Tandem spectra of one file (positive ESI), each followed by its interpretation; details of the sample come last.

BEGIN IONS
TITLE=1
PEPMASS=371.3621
282.2791 999 C18H36NO+ (C4H11NO lost)
283.2823 150
317.4964 44
327.5030 54
END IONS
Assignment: Ion formula probably C22H47N2O2+. RT = 337 s.
Ranked candidates: CCCCCCCCCCCCCCC(=O)NCCC[N+](C)(C)CCO as [M]+, p=10%; CCCCCCCCCCCCCCCC(=O)NCCN(CC)CCO as [M+H]+ (in silico), p=4%; not listed, p=86%

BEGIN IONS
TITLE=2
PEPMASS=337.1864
119.0496 45 C8H7O+
147.0447 124 C9H7O2+
175.0393 411 C10H7O3+
176.0421 81
177.0560 57 C10H9O3+
207.0656 999 C11H11O4+
208.0699 156
209.0699 44
278.1377 56 C15H20NO4+ (CH5N3 lost)
337.1863 251 C16H25N4O4+ precursor
END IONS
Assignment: Tentatively Sinapoylagmatine, COc1cc(C=CC(=O)NCCCCN=C(N)N)cc(OC)c1O (C16H24N4O4, [M+H]+). Likely class: Cinnamic acids and derivatives. RT = 143 s.
Ranked candidates for C16H24N4O4 [M+H]+: Sinapoylagmatine, COc1cc(C=CC(=O)NCCCCN=C(N)N)cc(OC)c1O, p=66%; not listed, p=34%

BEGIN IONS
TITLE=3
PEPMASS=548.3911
105.0704 53 C8H9+
126.1281 50 C8H16N+
133.0514 42 C5H9O4+
153.0558 90 C8H9O3+
161.1326 43 C12H17+
163.0601 41 C6H11O5+
255.2106 90 C19H27+
279.1013 50 C18H15O3+
307.0948 44
339.1203 82
341.1368 50
405.2641 62 C24H37O5+
416.3504 244
417.3521 41
548.3932 999 C32H54NO6+ precursor
END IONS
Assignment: C32H54NO6+; most likely C32H53NO6 as [M+H]+. No structure assigned. Likely class: Steroids and steroid derivatives. A better scan would help confirm this. RT = 217 s.
Ranked candidates for C32H53NO6 [M+H]+: CC1CCC2(NC1)OC1CC3C4CCC5CC(OC6OCC(O)C(O)C6O)CCC5(C)C4CCC3(C)C1C2C (in silico), p=14%; not listed, p=86%

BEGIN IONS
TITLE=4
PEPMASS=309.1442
117.0364 52
130.0882 138 C6H12NO2+
135.0450 84 C8H7O2+
145.0296 156 C9H5O2+
147.1130 241 C6H15N2O2+
163.0394 999 C9H7O3+
164.0451 176
177.0553 434 C10H9O3+
178.0591 104
307.1741 104
END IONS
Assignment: [M+H]+ of C15H20N2O5; probably Caffeoyl lysine, NC(CCCCNC(=O)C=Cc1ccc(O)c(O)c1)C(=O)O or a near isomer. RT = 79 s.
Ranked candidates for C15H20N2O5 [M+H]+: Caffeoyl lysine, NC(CCCCNC(=O)C=Cc1ccc(O)c(O)c1)C(=O)O, p=26%; NCCCCC(NC(=O)C=Cc1ccc(O)c(O)c1)C(=O)O (in silico), p=8%; not listed, p=66%

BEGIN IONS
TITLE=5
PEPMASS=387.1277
119.0507 46 C8H7O+
147.0450 116 C9H7O2+
175.0399 456 C10H7O3+
176.0423 80
207.0658 999 C11H11O4+
208.0699 109
END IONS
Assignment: [M+H]+ of C17H22O10; probably Sinapoylhexoside, COc1cc(C=CC(=O)OC2OC(CO)C(O)C(O)C2O)cc(OC)c1O or a near isomer. Likely class: Cinnamic acids and derivatives. RT = 146 s.
Ranked candidates for C17H22O10 [M+H]+: COc1cc(C=CC(=O)OCC2OC(O)C(O)C(O)C2O)cc(OC)c1O, p=11%; Sinapoylhexoside, COc1cc(C=CC(=O)OC2OC(CO)C(O)C(O)C2O)cc(OC)c1O, p=10%; not listed, p=79%

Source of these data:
Organism: Solanum lycopersicum
Acquired on: maXis
This injection: material: stem; method: maXis QTOF, C18, positive mode
Title: 3D Nightshade MaXis
Keywords: Plant, Metabolomics, Untargeted Metabolomics, Nightshade
